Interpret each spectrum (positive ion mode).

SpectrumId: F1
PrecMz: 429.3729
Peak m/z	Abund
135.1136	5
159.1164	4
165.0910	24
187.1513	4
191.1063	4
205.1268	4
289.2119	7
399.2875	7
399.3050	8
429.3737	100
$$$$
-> Composition C29H49O2+; not identified further. This scan alone may not settle the call. RT 429 s.

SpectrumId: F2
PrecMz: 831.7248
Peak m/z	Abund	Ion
184.0743	100
773.6499	46	C44H90N2O6P+ (C4H10 lost)
813.6838	3
$$$$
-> Tentatively the lipid SM 43:0;O2 (C48H99N2O6P, [M+H]+). Estimated probability 0.68. RT 448 s.

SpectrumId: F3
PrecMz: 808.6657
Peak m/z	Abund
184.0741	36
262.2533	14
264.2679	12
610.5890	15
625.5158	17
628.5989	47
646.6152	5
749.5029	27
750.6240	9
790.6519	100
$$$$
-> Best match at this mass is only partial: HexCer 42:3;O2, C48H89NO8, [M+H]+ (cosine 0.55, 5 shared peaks). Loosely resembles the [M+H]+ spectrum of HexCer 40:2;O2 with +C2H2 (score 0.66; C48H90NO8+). RT 456 s.

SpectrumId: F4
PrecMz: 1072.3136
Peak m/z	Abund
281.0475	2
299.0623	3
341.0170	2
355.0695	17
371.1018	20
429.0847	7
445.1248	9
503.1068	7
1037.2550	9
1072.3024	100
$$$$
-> Likely siloxane background ion. Estimated probability 0.95. RT 464 s.

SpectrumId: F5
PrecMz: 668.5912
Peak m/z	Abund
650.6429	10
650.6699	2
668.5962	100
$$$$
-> Composition C42H79NNaO3+; not identified further. This ion alone may not settle the call. RT 491 s.

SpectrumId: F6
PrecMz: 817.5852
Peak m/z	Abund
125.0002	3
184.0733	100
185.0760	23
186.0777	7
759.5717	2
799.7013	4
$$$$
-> Tentative composition C48H83NO7P+. What was isolated is the M+1 isotope of that ion. Estimated probability 0.62. RT 496 s.

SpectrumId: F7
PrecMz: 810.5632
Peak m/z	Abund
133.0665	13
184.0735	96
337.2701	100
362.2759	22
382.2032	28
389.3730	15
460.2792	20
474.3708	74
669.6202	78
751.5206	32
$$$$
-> Tentative composition C45H81NO9P+. RT 501 s.

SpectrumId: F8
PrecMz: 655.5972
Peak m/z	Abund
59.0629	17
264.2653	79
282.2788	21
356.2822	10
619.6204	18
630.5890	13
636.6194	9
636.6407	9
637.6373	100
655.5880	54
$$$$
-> Tentative composition C39H79N2O5+. This scan alone may not settle the call. RT 509 s.

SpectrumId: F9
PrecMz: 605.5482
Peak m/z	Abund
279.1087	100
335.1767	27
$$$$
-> Tentative composition C39H73O4+. This ion alone may not settle the call. RT 516 s.

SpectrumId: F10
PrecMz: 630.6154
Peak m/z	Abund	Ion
250.2520	5	C17H32N+
255.2251	3
262.2540	40	C18H32N+
280.2737	7
595.5523	12
612.5899	4
612.6208	4
613.4578	5
628.5768	3
630.6163	100	C42H80NO2+ (precursor)
$$$$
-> Ion C42H80NO2+, likely [M+H-H2O]+ of C42H81NO3; structure open. Class: Fatty Acyls. Estimated probability 0.84. RT 521 s.

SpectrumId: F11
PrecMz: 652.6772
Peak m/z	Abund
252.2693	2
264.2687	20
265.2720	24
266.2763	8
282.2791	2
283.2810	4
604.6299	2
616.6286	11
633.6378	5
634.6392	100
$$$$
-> Tentative formulas, best first: C46H86N+ 0.25. RT 538 s.

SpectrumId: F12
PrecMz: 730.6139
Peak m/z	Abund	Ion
135.1167	4	C10H15+
161.1329	4
184.0695	4
217.1918	5
243.2084	4
367.3371	7	C27H43+
369.3502	100	C27H45+
695.5374	5
695.5751	13	C49H75O2+ (H2O + NH3 lost)
713.6071	10	C49H79NO2+•
$$$$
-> Likely the lipid CE 22:6;O (C49H76O3, [M+NH4]+). Estimated probability 0.81. RT 552 s.

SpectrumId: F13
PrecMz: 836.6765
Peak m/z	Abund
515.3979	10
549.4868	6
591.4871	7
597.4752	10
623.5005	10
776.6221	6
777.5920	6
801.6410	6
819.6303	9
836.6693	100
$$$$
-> Mass differences fit H2O + NH3 to 801.6410. RT 558 s.

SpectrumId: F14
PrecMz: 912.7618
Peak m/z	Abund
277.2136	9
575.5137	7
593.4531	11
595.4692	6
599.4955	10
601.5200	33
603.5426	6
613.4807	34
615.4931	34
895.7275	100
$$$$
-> Composition C57H102NO7+; not identified further. RT 559 s.

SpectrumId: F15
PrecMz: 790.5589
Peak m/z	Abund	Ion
184.0730	36	C5H15NO4P+
550.3466	1
605.5474	7	C39H73O4+ (C3H8NO6P lost)
702.4584	2
754.5444	4
756.5518	27
756.6059	2
772.5455	36	C42H79NO9P+ (H2O lost)
773.6059	3
790.5565	100	C42H81NO10P+ (precursor)
$$$$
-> Tentative composition C42H81NO10P+. Estimated probability 0.69. RT 560 s.

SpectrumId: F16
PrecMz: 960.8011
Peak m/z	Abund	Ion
88.1127	6
165.0908	13	C10H13O2+
367.3326	6
570.5242	45	C38H68NO2+
650.5254	6	C43H70O4+•
900.5098	10
925.7866	6	C62H103NO4+•
943.7174	6
943.7997	10	C62H105NO5+•
960.8145	100
$$$$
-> Tentative composition C62H106NO6+. Estimated probability 0.54. RT 561 s.

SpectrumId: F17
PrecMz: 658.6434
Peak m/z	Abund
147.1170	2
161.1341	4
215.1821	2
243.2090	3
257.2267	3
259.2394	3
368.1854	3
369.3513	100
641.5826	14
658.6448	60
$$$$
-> Tentative composition C42H85NNaO2+. This ion alone may not settle the call. Some main peaks are unassigned, so the spectrum may be mixed. RT 562 s.

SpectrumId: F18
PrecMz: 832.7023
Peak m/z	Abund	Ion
184.0751	6	C12H10NO+
521.4565	28	C33H61O4+
535.4344	4	C33H59O5+
573.4750	6
573.4984	8
575.5089	18
601.5186	28	C39H69O4+
603.5294	8
773.5081	7
832.7064	100	C51H94NO7+ (precursor)
$$$$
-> Tentative composition C51H94NO7+. This scan alone may not settle the call. Estimated probability 0.74. RT 564 s.

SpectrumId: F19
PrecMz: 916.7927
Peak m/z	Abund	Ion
597.4968	9
599.4921	7
599.5131	7
603.5350	15	C39H71O4+
617.5051	11	C38H67NO5+•
618.5170	7
839.4858	10
881.7589	74	C57H101O6+ (H2O + NH3 lost)
881.8228	7
916.7921	100	C57H106NO7+ (precursor)
$$$$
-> Tentative composition C57H106NO7+. RT 565 s.

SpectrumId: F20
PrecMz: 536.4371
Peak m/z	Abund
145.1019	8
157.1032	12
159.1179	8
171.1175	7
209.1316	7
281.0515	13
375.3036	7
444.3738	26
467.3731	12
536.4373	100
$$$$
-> Small ions: 171.1175 C13H15+, 159.1179 C12H15+, 145.1019 C11H13+. RT 567 s.

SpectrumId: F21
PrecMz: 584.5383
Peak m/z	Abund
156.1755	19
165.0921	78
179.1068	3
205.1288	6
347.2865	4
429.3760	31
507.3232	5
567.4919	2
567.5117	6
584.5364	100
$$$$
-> Small ions: 165.0921 C10H13O2+, 156.1755 C10H22N+. RT 570 s.

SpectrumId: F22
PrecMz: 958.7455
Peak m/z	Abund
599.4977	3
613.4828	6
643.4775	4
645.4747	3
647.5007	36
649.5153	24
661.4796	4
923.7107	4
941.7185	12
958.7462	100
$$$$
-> Mass differences fit NH3 to 941.7185, H2O + NH3 to 923.7107. RT 571 s.

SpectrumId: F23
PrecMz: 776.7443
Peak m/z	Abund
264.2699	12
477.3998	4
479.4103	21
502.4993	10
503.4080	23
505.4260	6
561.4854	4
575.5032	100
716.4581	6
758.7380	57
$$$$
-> Composition C50H98NO4+; not identified further. This scan alone may not settle the call. RT 576 s.

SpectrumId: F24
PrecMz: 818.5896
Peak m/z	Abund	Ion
184.0735	36	C5H15NO4P+
603.5140	2
730.4661	7
760.5630	8
760.6086	4
782.5720	2
784.5729	40
784.6422	4
800.5765	54	C44H83NO9P+ (H2O lost)
818.5915	100	C44H85NO10P+ (precursor)
$$$$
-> Ion C44H85NO10P+, likely [M+H]+ of C44H84NO10P; structure open. Class: Glycerophospholipids. Estimated probability 0.72. RT 578 s.

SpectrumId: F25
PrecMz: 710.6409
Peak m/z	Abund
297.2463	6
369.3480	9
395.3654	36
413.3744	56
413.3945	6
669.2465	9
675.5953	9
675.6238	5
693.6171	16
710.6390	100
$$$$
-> Mass differences fit NH3 to 693.6171. Tentative formulas, best first: C42H84N3O5+ 0.10. RT 580 s.

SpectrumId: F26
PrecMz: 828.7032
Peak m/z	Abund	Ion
531.4368	8
531.4512	5
533.4465	9	C33H59NO4+•
548.5401	4	C36H70NO2+
557.4612	5
573.4895	11	C37H65O4+
585.4857	4	C38H65O4+
599.4974	14
811.6652	5
828.7008	100	C52H94NO6+ (precursor)
$$$$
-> Tentative composition C52H94NO6+. Estimated probability 0.87. RT 580 s.

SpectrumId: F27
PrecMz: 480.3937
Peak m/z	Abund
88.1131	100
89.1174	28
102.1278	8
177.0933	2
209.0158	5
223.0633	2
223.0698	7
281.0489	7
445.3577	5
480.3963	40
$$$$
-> Small ions: 102.1278 C6H16N+, 88.1131 C5H14N+. RT 583 s.

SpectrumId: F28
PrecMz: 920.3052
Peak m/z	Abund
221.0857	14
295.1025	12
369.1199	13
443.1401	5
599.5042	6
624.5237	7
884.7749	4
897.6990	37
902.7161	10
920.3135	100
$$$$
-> Likely siloxane background ion. This scan alone may not settle the call. Estimated probability 0.93. RT 584 s.

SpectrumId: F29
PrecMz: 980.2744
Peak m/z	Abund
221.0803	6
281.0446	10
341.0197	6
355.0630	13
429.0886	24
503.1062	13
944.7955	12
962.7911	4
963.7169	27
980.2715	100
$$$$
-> Likely siloxane background ion. Estimated probability 0.95. RT 584 s.

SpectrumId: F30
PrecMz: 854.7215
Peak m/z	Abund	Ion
533.4532	3	C34H61O4+
535.4752	4
557.4582	9	C36H61O4+
559.4684	6	C36H63O4+
595.4814	3	C35H65NO6+•
597.4886	11	C39H65O4+
599.4986	24
836.7854	4
837.6859	7
854.7201	100	C54H96NO6+ (precursor)
$$$$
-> Composition C54H96NO6+; not identified further. Class: Glycerolipids. Estimated probability 0.98. RT 587 s.

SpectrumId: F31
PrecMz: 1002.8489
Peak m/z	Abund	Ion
60.0824	2
88.1147	1
102.1273	24
597.4881	1	C39H65O4+
921.5992	3
925.5261	8
1002.8489	100	C65H112NO6+ (precursor)
$$$$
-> Tentative composition C65H112NO6+. This scan alone may not settle the call. Estimated probability 0.75. RT 594 s.

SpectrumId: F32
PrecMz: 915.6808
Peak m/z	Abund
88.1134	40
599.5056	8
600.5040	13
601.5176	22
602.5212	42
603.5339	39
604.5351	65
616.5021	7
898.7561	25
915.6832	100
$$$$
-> Likely siloxane background ion. This scan alone may not settle the call. Estimated probability 0.93. RT 599 s.

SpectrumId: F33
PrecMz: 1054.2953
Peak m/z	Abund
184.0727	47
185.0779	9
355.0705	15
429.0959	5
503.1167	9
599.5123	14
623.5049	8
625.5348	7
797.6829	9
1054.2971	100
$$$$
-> Likely siloxane background ion. This scan alone may not settle the call. Estimated probability 0.93. RT 599 s.

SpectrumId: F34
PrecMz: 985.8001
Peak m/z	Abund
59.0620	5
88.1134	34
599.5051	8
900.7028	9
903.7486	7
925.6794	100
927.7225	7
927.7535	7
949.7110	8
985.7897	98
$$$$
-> Tentative composition C63H105N2O6+. This ion alone may not settle the call. RT 602 s.

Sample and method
Source: Homo sapiens
Clinical group: control
Material: plasma
Dataset: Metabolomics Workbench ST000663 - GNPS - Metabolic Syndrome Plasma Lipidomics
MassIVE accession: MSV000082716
